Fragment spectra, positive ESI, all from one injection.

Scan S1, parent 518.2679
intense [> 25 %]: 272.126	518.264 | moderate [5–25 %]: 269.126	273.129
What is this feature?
Tentatively [(8-anilino-8-oxooctanoyl)amino] 8-anilino-8-oxooctanoate, O=C(CCCCCCC(=O)Nc1ccccc1)NOC(=O)CCCCCCC(=O)Nc1ccccc1 or a related isomer (C28H37N3O5, [M+Na]+). Another ion of the same compound would help confirm this. Retention time: 408 s.

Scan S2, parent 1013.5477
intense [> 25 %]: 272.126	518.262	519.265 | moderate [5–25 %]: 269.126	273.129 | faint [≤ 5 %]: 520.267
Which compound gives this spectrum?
Tentatively [(8-anilino-8-oxooctanoyl)amino] 8-anilino-8-oxooctanoate, O=C(CCCCCCC(=O)Nc1ccccc1)NOC(=O)CCCCCCC(=O)Nc1ccccc1 or a related isomer (C28H37N3O5, [2M+Na]+). Another ion of the same compound would help confirm this. Retention time: 412 s.
Assigned peaks: 269.126: C14H18N2NaO2+

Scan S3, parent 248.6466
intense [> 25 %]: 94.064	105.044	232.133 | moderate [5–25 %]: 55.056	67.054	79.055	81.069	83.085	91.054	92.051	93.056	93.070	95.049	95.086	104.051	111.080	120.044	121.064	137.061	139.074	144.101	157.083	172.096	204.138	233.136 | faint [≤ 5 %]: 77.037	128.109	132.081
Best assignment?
No confident formula. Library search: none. Retention time: 414 s.

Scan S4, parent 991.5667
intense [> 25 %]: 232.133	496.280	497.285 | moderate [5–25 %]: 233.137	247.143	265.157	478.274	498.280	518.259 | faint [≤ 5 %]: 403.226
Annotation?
Best ion formula, uncertain: C56H75N6O10+. Another ion of the same compound would help confirm this. Retention time: 415 s.
Assigned peaks: 232.133: C14H18NO2+; 247.143: C14H19N2O2+; 265.157: C19H21O+; 496.280: C28H38N3O5+

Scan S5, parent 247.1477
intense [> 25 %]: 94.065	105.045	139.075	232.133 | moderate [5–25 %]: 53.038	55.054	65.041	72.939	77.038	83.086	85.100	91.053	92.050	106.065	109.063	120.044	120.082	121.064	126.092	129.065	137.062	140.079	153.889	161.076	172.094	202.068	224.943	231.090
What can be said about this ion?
Best ion formula, uncertain: C14H19N2O2+. Retention time: 416 s.
Assigned peaks: 53.038: C4H5+; 55.054: C4H7+; 77.038: C6H5+; 83.086: C6H11+; 85.100: C6H13+; 91.053: C7H7+; 94.065: C6H8N+; 105.045: C6H5N2+; 106.065: C7H8N+; 109.063: C7H9O+; 120.044: C7H6NO+; 121.064: C8H9O+; 129.065: C5H9N2O2+; 139.075: C8H11O2+

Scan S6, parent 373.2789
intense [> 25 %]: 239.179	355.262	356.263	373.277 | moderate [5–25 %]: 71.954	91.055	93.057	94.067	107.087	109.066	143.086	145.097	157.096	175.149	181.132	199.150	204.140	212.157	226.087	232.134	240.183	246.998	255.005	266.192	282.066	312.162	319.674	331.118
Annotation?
Best ion formula, uncertain: C24H37O3+. Much of the strong signal is not assigned to this ion. Retention time: 418 s.

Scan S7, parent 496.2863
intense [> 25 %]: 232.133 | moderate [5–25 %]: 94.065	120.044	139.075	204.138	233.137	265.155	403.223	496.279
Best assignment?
Tentatively [(8-anilino-8-oxooctanoyl)amino] 8-anilino-8-oxooctanoate, O=C(CCCCCCC(=O)Nc1ccccc1)NOC(=O)CCCCCCC(=O)Nc1ccccc1 or a related isomer (C28H37N3O5, [M+H]+). Retention time: 419 s.
Assigned peaks: 94.065: C6H8N+; 120.044: C7H6NO+; 139.075: C8H11O2+; 204.138: C13H18NO+; 232.133: C14H18NO2+; 265.155: C14H21N2O3+; 403.223: C22H31N2O5+ loss of C6H7N; 496.279: C28H38N3O5+ (precursor)
Possible structures for C28H37N3O5 [M+H]+ (probability): 21% [(8-anilino-8-oxooctanoyl)amino] 8-anilino-8-oxooctanoate, O=C(CCCCCCC(=O)Nc1ccccc1)NOC(=O)CCCCCCC(=O)Nc1ccccc1; 20% O=C(CCCCCCC(=O)N(O)C(=O)CCCCCCC(=O)Nc1ccccc1)Nc1ccccc1; 59% something else

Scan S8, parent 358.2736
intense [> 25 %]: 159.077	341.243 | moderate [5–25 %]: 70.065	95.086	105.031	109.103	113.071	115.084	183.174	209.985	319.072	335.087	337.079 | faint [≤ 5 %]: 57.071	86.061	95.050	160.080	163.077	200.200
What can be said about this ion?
Tentatively Citrulline-C12:0, CCCCCCCCCCCC(=O)NC(CCCNC(N)=O)C(=O)O or a related isomer (C18H35N3O4, [M+H]+). The candidate was generated in silico. Retention time: 424 s.
Assigned peaks: 57.071: C4H9+; 70.065: C4H8N+; 86.061: C4H8NO+; 95.050: C6H7O+; 113.071: C5H9N2O+; 159.077: C6H11N2O3+; 183.174: C12H23O+; 200.200: C12H26NO+; 341.243: C18H33N2O4+ loss of NH3
Possible structures for C18H35N3O4 [M+H]+ (probability): 89% Citrulline-C12:0, CCCCCCCCCCCC(=O)NC(CCCNC(N)=O)C(=O)O (in silico); 11% something else

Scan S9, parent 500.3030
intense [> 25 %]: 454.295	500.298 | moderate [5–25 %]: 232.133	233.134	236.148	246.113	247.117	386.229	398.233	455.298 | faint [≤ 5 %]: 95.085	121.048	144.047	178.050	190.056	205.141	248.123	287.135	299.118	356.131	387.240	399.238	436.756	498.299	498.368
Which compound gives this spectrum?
Best ion formula, uncertain: C29H42NO6+. Retention time: 429 s.
Assigned peaks: 95.085: C7H11+; 178.050: C9H8NO3+; 232.133: C14H18NO2+; 236.148: C10H22NO5+; 246.113: C14H16NO3+; 247.117: C11H19O6+; 398.233: C24H32NO4+; 454.295: C28H40NO4+ loss of CH2O2; 500.298: C29H42NO6+ (precursor)
Possible structures for C29H41NO6 [M+H]+ (probability): 15% SMTP-5, CC(C)=CCCC(C)=CCCC1(C)Oc2c(c(O)cc3c2CN(C(CC(C)C)C(=O)O)C3=O)CC1O; 10% SMTP-10L, CCC(C)C(C(=O)O)N1Cc2c(cc(O)c3c2OC(C)(CCC=C(C)CCC=C(C)C)C(O)C3)C1=O; 75% something else

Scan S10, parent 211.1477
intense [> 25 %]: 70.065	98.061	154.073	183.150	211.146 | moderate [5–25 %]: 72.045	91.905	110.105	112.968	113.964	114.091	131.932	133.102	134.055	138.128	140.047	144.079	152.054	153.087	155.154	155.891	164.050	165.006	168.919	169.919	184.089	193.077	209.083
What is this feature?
Precursor loses CO to 183.150. No confident formula. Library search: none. Retention time: 434 s.

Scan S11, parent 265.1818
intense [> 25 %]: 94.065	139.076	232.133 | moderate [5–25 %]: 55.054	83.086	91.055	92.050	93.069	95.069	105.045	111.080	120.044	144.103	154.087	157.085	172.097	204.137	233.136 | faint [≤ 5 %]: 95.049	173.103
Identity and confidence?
Best ion formula, uncertain: C16H25O3+. The call may need more than this one scan. Much of the strong signal is not assigned to this ion. Retention time: 443 s.

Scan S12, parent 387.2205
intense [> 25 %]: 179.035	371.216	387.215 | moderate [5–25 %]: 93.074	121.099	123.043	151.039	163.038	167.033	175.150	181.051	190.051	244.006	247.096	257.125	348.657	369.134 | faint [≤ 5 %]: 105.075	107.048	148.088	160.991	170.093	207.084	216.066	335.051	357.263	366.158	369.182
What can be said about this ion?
Ion formula C23H31O5+; adduct and structure open. A better scan would help confirm this. Retention time: 451 s.

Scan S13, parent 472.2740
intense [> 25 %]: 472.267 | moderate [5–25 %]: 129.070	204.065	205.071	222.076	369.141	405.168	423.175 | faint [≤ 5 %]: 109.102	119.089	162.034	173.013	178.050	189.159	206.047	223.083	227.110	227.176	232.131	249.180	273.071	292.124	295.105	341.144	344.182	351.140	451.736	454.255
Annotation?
Best ion formula, uncertain: C27H38NO6+. Retention time: 452 s.

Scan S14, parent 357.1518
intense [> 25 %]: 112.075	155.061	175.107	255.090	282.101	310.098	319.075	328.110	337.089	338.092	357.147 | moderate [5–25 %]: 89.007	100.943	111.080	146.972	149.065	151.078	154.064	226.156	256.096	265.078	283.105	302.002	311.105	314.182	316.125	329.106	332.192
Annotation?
Precursor loses C2H6O to 311.105. No confident formula. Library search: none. Retention time: 453 s.

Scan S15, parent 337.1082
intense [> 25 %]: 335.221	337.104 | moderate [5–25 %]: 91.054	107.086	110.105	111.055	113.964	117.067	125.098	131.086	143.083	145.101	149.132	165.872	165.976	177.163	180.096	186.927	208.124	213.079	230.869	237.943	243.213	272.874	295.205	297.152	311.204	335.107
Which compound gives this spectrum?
Best ion formula, uncertain: C18H18NaO5+. Another ion of the same compound would help confirm this. Retention time: 454 s.

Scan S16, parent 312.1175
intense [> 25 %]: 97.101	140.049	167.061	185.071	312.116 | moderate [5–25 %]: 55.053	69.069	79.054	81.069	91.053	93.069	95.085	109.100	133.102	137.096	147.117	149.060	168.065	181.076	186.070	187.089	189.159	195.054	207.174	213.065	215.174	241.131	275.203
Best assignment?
By mass alone: 133.102 C10H13+, 97.101 C7H13+, 95.085 C7H11+, 93.069 C7H9+, 79.054 C6H7+, 69.069 C5H9+, 55.053 C4H7+. No confident formula. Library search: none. Retention time: 461 s.

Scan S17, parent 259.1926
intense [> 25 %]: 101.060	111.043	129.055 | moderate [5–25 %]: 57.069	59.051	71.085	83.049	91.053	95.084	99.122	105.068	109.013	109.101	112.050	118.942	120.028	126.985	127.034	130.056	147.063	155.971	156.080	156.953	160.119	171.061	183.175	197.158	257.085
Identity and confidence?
Ion C14H27O4+, likely [M+H]+ of C14H26O4; structure open. Likely class: Fatty Acyls. Retention time: 474 s.
Assigned peaks: 57.069: C4H9+; 71.085: C5H11+; 83.049: C5H7O+; 95.084: C7H11+; 101.060: C5H9O2+; 109.101: C8H13+; 111.043: C6H7O2+; 129.055: C6H9O3+; 183.175: C12H23O+ loss of C2H4O3
Possible structures for C14H26O4 [M+H]+ (probability): 25% Diisobutyl adipate, CC(C)COC(=O)CCCCC(=O)OCC(C)C; 17% dibutyladipate, CCCCOC(=O)CCCCC(=O)OCCCC; 9% Mono(2-ethylhexyl) adipate, CCCCC(CC)COC(=O)CCCCC(=O)O; 3% 1-O-butyl 6-O-(2-methylpropyl) hexanedioate, CCCCOC(=O)CCCCC(=O)OCC(C)C; 46% something else

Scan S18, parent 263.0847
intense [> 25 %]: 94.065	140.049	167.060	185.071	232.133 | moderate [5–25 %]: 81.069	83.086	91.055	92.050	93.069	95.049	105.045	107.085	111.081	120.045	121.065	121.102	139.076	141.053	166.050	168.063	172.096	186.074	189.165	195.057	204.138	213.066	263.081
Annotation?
Best ion formula, uncertain: C16H11N2O2+. A better scan would help confirm this. Retention time: 479 s.

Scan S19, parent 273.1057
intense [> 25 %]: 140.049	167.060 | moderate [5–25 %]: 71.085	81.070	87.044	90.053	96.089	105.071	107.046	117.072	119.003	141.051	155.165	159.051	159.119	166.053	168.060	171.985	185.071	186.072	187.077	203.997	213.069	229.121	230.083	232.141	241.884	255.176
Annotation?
By mass alone: 87.044 C4H7O2+, 81.070 C6H9+, 71.085 C5H11+. No confident formula. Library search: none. Retention time: 496 s.

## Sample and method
MS platform: Xevo G2 Q-Tof
Study design: Saprobic Stachybotrys fungi isolated from semi-arid regions of Brazil were cultured with different additives, likely to induce spirolactam/spirolactone metabolites. Each treatment has a matching blank (medium) sample.
Run type: medium control
Treatment: SAHA (HDAC inhibitor)
Data set: Stachybotrys at
